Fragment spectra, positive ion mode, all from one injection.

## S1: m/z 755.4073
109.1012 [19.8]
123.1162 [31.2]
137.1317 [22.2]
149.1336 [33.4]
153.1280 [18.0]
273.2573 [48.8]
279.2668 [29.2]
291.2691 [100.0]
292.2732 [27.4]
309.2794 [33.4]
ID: Low-mass fragments fit 149.1336 C11H17+, 109.1012 C8H13+. No confident formula. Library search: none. Retention time: 282 s.

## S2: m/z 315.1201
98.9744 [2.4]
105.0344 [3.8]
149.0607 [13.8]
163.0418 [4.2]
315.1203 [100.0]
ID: Tentatively Diethylene glycol dibenzoate, O=C(OCCOCCOC(=O)c1ccccc1)c1ccccc1 (C18H18O5, [M+H]+). Confidence 0.52. Retention time: 286 s.
Chance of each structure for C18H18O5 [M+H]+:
- 0.52 Diethylene glycol dibenzoate, O=C(OCCOCCOC(=O)c1ccccc1)c1ccccc1
- 0.48 something else

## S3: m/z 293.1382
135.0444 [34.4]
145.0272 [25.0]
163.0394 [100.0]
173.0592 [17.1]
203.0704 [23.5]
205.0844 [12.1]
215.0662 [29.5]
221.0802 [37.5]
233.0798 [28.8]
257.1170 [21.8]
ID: Losses from the precursor: 2 H2O to 257.1170. Assigned ions: 221.0802 C12H13O4+, 163.0394 C9H7O3+, 135.0444 C8H7O2+. Likely formula C16H20O5 ([M+H]+, ion C16H21O5+). Confidence 0.71. Retention time: 287 s.

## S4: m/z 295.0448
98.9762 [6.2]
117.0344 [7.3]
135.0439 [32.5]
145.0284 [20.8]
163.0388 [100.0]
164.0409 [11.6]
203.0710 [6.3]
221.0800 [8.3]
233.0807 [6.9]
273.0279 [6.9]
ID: Composition C13H11O8+; not identified further. Likely class: Cinnamic acids and derivatives. Confidence 1.00. Retention time: 288 s.
Chance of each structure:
- 0.30 caftaric acid, O=C(C=Cc1ccc(O)c(O)c1)OC(C(=O)O)C(O)C(=O)O as [M+H-H2O]+
- 0.08 O=C(O)C=C(OC(=O)C=Cc1ccc(O)c(O)c1)C(=O)O as [M+H]+ (in silico)
- 0.62 something else

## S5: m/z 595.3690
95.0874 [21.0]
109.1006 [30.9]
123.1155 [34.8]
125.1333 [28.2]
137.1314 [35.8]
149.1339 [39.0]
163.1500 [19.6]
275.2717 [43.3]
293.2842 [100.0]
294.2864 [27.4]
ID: Fragments: 293.2842 C20H37O+, 275.2717 C20H35+, 149.1339 C11H17+, 137.1314 C10H17+. Ion formula probably C29H55O12+. Confidence 0.50. Retention time: 296 s.

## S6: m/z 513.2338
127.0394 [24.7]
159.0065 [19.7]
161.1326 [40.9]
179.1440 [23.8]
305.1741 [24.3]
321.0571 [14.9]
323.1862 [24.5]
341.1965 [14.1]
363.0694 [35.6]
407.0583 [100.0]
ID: Low-mass fragments fit 161.1326 C12H17+. No confident formula. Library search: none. Retention time: 307 s.

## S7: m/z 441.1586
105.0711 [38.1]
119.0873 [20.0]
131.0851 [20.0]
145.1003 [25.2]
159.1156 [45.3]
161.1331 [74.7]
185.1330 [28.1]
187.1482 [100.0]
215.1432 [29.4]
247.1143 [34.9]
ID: Low-mass fragments fit 161.1331 C12H17+, 105.0711 C8H9+. No confident formula. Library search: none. Retention time: 338 s.

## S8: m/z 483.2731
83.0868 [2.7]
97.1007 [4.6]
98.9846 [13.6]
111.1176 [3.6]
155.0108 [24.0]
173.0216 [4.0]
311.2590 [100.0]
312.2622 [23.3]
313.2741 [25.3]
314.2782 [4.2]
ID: Assigned ions: 313.2741 C19H37O3+, 311.2590 C19H35O3+, 155.0108 C3H8O5P+, 98.9846 H4O4P+. A weak lead: LPG 16:1, C22H43O9P, [M+H]+. Confidence 0.57. Retention time: 420 s.

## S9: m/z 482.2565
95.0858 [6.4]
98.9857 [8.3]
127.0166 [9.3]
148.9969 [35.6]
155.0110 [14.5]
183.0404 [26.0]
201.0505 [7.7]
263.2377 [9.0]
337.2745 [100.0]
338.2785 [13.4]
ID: Low-mass fragments fit 95.0858 C7H11+. No confident formula. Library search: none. Retention time: 451 s.

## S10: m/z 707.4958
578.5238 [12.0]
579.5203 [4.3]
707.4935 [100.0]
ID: Ion formula probably C35H72NaO12+. Another ion of the same compound would help confirm this. Retention time: 485 s.

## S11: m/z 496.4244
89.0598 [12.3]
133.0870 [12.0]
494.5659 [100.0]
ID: Ion formula probably C26H58NO7+. Some main peaks are unassigned, so the spectrum may be mixed. Retention time: 518 s.

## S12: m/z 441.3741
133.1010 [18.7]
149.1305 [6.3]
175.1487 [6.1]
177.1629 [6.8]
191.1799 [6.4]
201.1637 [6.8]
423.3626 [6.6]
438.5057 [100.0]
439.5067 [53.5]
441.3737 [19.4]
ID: Low-mass fragments fit 133.1010 C10H13+. No confident formula. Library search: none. Retention time: 522 s.

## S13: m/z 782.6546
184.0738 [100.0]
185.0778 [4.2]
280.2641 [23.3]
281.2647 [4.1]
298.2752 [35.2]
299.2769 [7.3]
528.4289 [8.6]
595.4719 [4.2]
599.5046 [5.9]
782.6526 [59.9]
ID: No confident formula. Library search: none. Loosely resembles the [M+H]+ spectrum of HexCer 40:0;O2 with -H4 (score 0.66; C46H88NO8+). Retention time: 552 s.

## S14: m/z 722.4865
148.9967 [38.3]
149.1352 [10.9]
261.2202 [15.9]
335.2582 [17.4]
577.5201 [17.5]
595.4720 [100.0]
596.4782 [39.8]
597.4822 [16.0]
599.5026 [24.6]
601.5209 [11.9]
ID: No confident formula. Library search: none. Retention time: 554 s.

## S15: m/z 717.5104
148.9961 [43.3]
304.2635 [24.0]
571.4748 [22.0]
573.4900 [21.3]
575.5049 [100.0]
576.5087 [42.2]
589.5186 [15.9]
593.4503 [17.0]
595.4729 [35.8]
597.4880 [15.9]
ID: Ion formula probably C39H74O9P+. This scan alone may not settle the call. Confidence 0.72. Retention time: 585 s.
Chance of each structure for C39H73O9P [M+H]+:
- 0.24 Phosphatidyl ethanol, CCCCCCC=CCCCCCCCC(=O)OC(COC(=O)CCCCCCCC=CCCCCCCCC)COP(=O)(O)OCCO
- 0.18 CCCCCCC=CCCCCCCCCCC(=O)OC(COC(=O)CCCCCCCC=CCCCCCC)COP(=O)(O)OCCO
- 0.58 something else

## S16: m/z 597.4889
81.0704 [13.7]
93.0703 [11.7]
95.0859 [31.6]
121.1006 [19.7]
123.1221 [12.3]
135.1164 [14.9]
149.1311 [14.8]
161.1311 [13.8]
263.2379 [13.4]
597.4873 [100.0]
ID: Peaks explained: 121.1006 C9H13+, 95.0859 C7H11+. Ion formula probably C39H65O4+. Confidence 0.68. Retention time: 591 s.

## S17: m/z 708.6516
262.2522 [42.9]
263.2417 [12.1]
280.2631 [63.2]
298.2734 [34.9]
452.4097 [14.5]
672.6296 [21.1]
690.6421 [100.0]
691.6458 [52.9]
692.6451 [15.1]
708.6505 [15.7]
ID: Losses from the precursor: H2O to 690.6421, 2 H2O to 672.6296. Assigned ions: 690.6421 C44H84NO4+, 280.2631 C18H34NO+, 262.2522 C18H32N+. A weak lead: Cer 44:2;O4, C44H85NO5, [M+H]+. Confidence 0.69. Retention time: 593 s.

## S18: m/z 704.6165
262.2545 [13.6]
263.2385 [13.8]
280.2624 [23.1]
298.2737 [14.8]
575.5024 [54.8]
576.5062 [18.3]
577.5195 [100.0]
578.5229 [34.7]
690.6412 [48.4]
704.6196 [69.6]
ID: Probably Cer 42:1;O4, C42H83NO5, as [M+Na]+. Another ion of the same compound would help confirm this. Confidence 0.84. Retention time: 605 s.

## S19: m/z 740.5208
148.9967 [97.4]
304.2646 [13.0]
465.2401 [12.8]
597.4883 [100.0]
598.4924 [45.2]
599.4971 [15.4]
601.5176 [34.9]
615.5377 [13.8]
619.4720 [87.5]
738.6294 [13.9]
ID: Assigned ions: 619.4720 C34H68O7P+, 601.5176 C39H69O4+. Ion formula probably C41H75NO8P+. Likely class: Glycerophospholipids. Confidence 0.88. Retention time: 610 s.
Chance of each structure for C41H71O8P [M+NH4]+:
- 0.22 CCC=CCC=CCC=CCCCCCCCC(=O)OC(COC(=O)CCCCCCCC=CCC=CCCCCC)COP(=O)(O)OCC
- 0.78 something else

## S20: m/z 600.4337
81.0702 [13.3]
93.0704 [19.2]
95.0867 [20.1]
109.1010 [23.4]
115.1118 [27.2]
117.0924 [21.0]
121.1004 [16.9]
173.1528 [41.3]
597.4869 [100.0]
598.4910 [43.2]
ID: Low-mass fragments fit 117.0924 C6H13O2+, 109.1010 C8H13+, 95.0867 C7H11+. No confident formula. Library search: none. Retention time: 614 s.

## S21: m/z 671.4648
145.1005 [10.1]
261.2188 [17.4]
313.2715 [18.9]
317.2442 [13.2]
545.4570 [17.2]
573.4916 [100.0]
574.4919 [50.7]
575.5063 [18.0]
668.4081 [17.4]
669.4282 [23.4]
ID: Losses from the precursor: H3PO4 to 573.4916. Likely formula C37H67O8P ([M+H]+, ion C37H68O8P+). Likely class: Glycerophospholipids. Confidence 0.94. Retention time: 618 s.

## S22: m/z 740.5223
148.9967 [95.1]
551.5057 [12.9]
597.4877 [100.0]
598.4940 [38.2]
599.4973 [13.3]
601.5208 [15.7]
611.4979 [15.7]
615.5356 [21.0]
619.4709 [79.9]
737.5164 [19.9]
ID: Assigned ions: 619.4709 C34H68O7P+, 615.5356 C40H71O4+, 601.5208 C39H69O4+. Ion formula probably C41H75NO8P+. Likely class: Glycerophospholipids. Confidence 0.88. Retention time: 631 s.
Chance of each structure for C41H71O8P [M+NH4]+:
- 0.22 CCC=CCC=CCC=CCCCCCCCC(=O)OC(COC(=O)CCCCCCCC=CCC=CCCCCC)COP(=O)(O)OCC
- 0.78 something else

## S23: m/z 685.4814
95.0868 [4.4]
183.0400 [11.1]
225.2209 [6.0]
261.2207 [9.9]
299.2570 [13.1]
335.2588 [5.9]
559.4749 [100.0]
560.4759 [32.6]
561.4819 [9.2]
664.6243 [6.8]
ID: Peaks explained: 559.4749 C36H63O4+, 335.2588 C21H35O3+, 299.2570 C18H35O3+, 261.2207 C18H29O+, 225.2209 C15H29O+, 95.0868 C7H11+. [M+H]+ of C38H69O8P; a weak lead is CCC=CCC=CCC=CCCCCCCCC(=O)OC(COC(=O)CCCCCCCCCCCCCC)COP(=O)(O)OCC or something close to it. Likely class: Glycerophospholipids. Confidence 0.51. Retention time: 647 s.
Chance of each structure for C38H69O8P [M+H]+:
- 0.51 CCC=CCC=CCC=CCCCCCCCC(=O)OC(COC(=O)CCCCCCCCCCCCCC)COP(=O)(O)OCC
- 0.49 something else

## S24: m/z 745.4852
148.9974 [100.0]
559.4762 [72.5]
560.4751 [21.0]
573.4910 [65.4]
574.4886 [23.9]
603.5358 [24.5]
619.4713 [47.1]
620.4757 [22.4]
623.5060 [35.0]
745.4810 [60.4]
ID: Peaks explained: 623.5060 C39H68NaO4+, 573.4910 C37H65O4+, 559.4762 C36H63O4+, 148.9974 C2H7NaO4P+. Likely formula C41H71O8P ([M+Na]+, ion C41H71NaO8P+). Confidence 0.72. Retention time: 649 s.
Chance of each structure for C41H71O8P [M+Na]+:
- 0.47 CCC=CCC=CCC=CCCCCCCCC(=O)OC(COC(=O)CCCCCCCC=CCC=CCCCCC)COP(=O)(O)OCC
- 0.03 CCC=CCC=CCC=CCCCCCCCCCC(=O)OC(COC(=O)CCCCCCCC=CCC=CCCC)COP(=O)(O)OCC
- 0.50 something else

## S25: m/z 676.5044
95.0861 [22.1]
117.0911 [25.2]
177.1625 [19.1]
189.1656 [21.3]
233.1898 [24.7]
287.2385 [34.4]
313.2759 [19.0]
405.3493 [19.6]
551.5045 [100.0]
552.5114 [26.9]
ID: Low-mass fragments fit 95.0861 C7H11+. No confident formula. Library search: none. Retention time: 653 s.

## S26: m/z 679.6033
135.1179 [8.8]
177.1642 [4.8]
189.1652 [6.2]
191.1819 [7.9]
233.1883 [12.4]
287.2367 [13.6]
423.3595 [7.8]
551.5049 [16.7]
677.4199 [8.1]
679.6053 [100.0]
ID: Low-mass fragments fit 135.1179 C10H15+. No confident formula. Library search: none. Retention time: 655 s.

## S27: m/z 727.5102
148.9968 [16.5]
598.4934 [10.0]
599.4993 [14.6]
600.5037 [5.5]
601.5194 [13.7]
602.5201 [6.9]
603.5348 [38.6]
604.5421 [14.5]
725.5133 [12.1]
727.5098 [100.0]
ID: No confident formula. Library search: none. Retention time: 663 s.

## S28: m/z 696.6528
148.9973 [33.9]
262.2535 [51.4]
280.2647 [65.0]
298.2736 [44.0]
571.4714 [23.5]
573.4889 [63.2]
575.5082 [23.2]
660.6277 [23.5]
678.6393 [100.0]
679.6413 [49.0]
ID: Losses from the precursor: H2O to 678.6393, 2 H2O to 660.6277. Main product ions: 678.6393 C43H84NO4+, 280.2647 C18H34NO+. A weak lead: Cer 43:1;O4, C43H85NO5, [M+H]+. Confidence 0.56. Retention time: 665 s.

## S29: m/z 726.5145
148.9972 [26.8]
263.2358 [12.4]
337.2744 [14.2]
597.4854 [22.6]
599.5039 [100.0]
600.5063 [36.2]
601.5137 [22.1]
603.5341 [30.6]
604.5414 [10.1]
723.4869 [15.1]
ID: [M+H]+ of C41H73O8P; a weak lead is CCC=CCC=CCC=CCCCCCC(=O)OC(COC(=O)CCCCCCCCCC=CCCCCCCCC)COP(=O)(O)OCC or something close to it. What was isolated is the M+1 isotope of that ion. Confidence 0.51. Retention time: 673 s.

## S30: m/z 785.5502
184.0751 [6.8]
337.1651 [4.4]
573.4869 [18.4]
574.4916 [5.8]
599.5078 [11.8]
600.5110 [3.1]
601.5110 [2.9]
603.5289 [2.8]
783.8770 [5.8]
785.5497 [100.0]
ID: No confident formula. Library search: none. Retention time: 691 s.

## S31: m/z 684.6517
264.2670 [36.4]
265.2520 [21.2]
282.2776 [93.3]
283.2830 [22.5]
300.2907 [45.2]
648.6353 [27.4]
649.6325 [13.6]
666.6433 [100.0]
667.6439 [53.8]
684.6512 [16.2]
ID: Losses from the precursor: H2O to 666.6433. Main product ions: 666.6433 C42H84NO4+, 300.2907 C18H38NO2+, 282.2776 C18H36NO+. Likely formula C42H85NO5 ([M+H]+, ion C42H86NO5+). Likely class: Sphingolipids. Confidence 0.98. Retention time: 694 s.

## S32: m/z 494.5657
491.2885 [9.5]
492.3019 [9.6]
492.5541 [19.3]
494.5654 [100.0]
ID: Composition C34H72N+; not identified further. Retention time: 745 s.

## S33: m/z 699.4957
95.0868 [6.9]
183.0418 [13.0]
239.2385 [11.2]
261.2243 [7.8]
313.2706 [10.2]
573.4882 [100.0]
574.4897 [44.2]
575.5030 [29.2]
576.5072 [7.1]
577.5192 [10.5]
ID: Main product ions: 575.5030 C37H67O4+, 573.4882 C37H65O4+, 239.2385 C16H31O+, 183.0418 C5H12O5P+. Likely formula C39H71O8P ([M+H]+, ion C39H72O8P+). Likely class: Glycerophospholipids. Confidence 0.93. Retention time: 786 s.
Chance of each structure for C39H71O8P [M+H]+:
- 0.30 CCCCCC=CCC=CCCCCCCCC(=O)OC(COC(=O)CCCCCCCC=CCCCCCC)COP(=O)(O)OCC
- 0.04 CCC=CCC=CCC=CCCCCCCCCCC(=O)OC(COC(=O)CCCCCCCCCCCCC)COP(=O)(O)OCC
- 0.03 CCCC=CCC=CCCCCCCCC(=O)OC(COC(=O)CCCCCCCC=CCCCCCCCC)COP(=O)(O)OCC
- 0.63 something else

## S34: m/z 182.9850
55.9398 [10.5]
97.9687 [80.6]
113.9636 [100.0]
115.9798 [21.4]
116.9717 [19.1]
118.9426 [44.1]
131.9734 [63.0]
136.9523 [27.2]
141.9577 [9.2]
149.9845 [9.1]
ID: Likely inorganic or metal-containing ion. Confidence 0.80. Retention time: 811 s.

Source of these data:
Source given for the study: food metagenome
Acquired on: maXis
Preparation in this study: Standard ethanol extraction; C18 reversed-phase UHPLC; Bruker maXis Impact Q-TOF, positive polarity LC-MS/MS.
Treatment: raw
Method: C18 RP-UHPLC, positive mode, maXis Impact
Material: heirloom lettuce
Extract: ethanol
Data set: GFOP - Food - Plate12 fruit vegetable
